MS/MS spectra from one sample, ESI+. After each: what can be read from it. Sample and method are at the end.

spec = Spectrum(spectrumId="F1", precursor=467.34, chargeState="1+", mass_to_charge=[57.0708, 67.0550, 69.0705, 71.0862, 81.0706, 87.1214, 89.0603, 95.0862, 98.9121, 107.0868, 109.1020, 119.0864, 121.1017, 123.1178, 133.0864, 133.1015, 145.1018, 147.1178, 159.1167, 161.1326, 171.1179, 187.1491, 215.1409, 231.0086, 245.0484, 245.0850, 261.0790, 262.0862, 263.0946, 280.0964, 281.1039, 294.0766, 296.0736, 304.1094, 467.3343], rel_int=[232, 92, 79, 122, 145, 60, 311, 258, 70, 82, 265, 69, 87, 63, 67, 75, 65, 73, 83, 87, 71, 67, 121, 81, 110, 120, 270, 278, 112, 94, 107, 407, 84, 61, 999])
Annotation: By mass alone: 161.1326 C12H17+, 159.1167 C12H15+, 145.1018 C11H13+, 133.1015 C10H13+, 133.0864 C6H13O3+, 121.1017 C9H13+, 95.0862 C7H11+, 89.0603 C4H9O2+, 71.0862 C5H11+, 69.0705 C5H9+. It comes off at 7.0 min.

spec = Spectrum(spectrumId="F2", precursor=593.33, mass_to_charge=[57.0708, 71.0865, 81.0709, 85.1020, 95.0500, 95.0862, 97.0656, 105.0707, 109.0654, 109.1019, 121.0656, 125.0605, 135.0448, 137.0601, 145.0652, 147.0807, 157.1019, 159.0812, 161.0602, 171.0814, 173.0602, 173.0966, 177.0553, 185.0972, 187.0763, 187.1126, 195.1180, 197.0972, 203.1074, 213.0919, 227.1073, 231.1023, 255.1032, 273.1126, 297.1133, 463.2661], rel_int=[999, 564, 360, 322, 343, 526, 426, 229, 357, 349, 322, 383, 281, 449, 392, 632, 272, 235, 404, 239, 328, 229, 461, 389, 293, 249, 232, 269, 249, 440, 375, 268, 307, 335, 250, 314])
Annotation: By mass alone: 157.1019 C12H13+, 137.0601 C8H9O2+, 125.0605 C7H9O2+, 109.1019 C8H13+, 109.0654 C7H9O+, 95.0862 C7H11+. It comes off at 7.0 min.

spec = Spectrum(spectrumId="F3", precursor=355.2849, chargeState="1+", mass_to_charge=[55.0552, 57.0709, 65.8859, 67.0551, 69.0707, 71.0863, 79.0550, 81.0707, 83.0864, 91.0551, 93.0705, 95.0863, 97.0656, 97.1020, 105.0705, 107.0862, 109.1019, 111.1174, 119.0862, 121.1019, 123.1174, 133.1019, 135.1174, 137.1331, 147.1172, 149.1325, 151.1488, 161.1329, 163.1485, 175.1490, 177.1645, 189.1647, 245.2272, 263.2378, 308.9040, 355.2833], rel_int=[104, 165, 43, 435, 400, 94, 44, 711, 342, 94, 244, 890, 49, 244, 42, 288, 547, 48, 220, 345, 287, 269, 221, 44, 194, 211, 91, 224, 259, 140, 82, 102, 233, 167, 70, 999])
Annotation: By mass alone: 163.1485 C12H19+, 151.1488 C11H19+, 149.1325 C11H17+, 147.1172 C11H15+, 135.1174 C10H15+, 133.1019 C10H13+, 123.1174 C9H15+, 121.1019 C9H13+, 119.0862 C9H11+, 111.1174 C8H15+, 109.1019 C8H13+, 107.0862 C8H11+, 93.0705 C7H9+. It comes off at 7.0 min.

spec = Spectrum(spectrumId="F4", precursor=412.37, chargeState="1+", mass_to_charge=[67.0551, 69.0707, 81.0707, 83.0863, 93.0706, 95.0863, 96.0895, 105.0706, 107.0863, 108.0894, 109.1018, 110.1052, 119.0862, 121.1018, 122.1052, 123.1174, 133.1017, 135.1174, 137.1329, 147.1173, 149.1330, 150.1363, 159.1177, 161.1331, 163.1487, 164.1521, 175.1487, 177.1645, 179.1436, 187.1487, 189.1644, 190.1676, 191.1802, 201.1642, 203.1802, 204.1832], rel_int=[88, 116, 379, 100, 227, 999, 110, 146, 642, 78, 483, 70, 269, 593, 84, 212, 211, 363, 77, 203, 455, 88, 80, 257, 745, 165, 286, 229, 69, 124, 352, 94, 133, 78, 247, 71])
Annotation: By mass alone: 163.1487 C12H19+, 161.1331 C12H17+, 159.1177 C12H15+, 149.1330 C11H17+, 147.1173 C11H15+, 137.1329 C10H17+, 135.1174 C10H15+, 133.1017 C10H13+, 123.1174 C9H15+, 121.1018 C9H13+, 119.0862 C9H11+, 109.1018 C8H13+, 107.0863 C8H11+, 105.0706 C8H9+. It comes off at 7.0 min.

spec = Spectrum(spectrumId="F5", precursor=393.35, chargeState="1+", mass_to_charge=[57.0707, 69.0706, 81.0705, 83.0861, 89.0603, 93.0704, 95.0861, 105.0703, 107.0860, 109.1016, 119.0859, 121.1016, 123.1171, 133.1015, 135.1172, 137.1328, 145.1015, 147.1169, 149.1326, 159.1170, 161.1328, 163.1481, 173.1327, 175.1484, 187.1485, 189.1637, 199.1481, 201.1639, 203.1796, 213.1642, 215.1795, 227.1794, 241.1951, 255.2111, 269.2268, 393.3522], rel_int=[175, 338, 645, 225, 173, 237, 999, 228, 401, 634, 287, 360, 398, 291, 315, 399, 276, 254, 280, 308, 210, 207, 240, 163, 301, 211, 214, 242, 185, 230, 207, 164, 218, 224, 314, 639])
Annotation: By mass alone: 173.1327 C13H17+, 163.1481 C12H19+, 161.1328 C12H17+, 159.1170 C12H15+, 149.1326 C11H17+, 147.1169 C11H15+, 145.1015 C11H13+, 137.1328 C10H17+, 135.1172 C10H15+, 133.1015 C10H13+, 123.1171 C9H15+, 121.1016 C9H13+, 119.0859 C9H11+, 109.1016 C8H13+, 107.0860 C8H11+, 105.0703 C8H9+, 95.0861 C7H11+, 93.0704 C7H9+, 89.0603 C4H9O2+, 83.0861 C6H11+, 81.0705 C6H9+. It comes off at 7.0 min.

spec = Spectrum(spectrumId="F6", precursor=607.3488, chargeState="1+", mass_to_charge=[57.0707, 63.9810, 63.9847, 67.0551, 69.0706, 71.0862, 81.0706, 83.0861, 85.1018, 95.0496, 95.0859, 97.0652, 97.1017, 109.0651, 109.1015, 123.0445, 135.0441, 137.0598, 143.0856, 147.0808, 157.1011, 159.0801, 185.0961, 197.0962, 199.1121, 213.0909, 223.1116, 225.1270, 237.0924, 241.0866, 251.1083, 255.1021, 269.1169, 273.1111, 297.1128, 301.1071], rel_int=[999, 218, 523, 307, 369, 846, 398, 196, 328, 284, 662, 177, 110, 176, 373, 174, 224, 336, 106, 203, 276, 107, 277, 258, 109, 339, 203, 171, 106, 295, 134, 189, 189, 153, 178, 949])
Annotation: By mass alone: 157.1011 C12H13+, 143.0856 C11H11+, 123.0445 C7H7O2+, 109.1015 C8H13+, 109.0651 C7H9O+, 97.1017 C7H13+, 97.0652 C6H9O+, 95.0859 C7H11+, 95.0496 C6H7O+, 85.1018 C6H13+, 83.0861 C6H11+, 81.0706 C6H9+, 71.0862 C5H11+, 69.0706 C5H9+. It comes off at 7.0 min.

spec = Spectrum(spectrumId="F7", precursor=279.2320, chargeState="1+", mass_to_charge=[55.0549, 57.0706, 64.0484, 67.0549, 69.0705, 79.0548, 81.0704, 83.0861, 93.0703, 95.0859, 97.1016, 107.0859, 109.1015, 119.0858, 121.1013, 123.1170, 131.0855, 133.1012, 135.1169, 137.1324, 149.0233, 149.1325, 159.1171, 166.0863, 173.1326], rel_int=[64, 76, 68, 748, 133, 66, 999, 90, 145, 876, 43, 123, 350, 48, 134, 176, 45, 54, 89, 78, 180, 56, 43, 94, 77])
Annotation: By mass alone: 149.1325 C11H17+, 137.1324 C10H17+, 135.1169 C10H15+, 133.1012 C10H13+, 123.1170 C9H15+, 121.1013 C9H13+, 109.1015 C8H13+, 107.0859 C8H11+, 95.0859 C7H11+, 93.0703 C7H9+, 83.0861 C6H11+, 81.0704 C6H9+, 79.0548 C6H7+, 69.0705 C5H9+, 67.0549 C5H7+. It comes off at 7.1 min.

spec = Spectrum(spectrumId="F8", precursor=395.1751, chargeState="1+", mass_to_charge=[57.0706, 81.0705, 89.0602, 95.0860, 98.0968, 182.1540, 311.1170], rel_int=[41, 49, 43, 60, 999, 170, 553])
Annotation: By mass alone: 98.0968 C6H12N+, 95.0860 C7H11+. It comes off at 7.1 min.

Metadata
Sample origin: Euphorbiaceae
Mass spectrometer: Q-Exactive Plus
Preparation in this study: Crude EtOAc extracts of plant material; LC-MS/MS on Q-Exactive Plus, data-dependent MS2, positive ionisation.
Study design: Crude ethyl acetate extracts of many endemic New Caledonian Euphorbiaceae plant specimens were profiled by untargeted LC-MS/MS for biodiversity and natural product discovery. Each run is a different specimen extract.
Setting: New Caledonia
Material: plant crude extract
Extract: ethyl acetate
Method: Q-Exactive Plus, ddMS2, positive mode
Study: New Caledonian Euphorbiaceae part2
MassIVE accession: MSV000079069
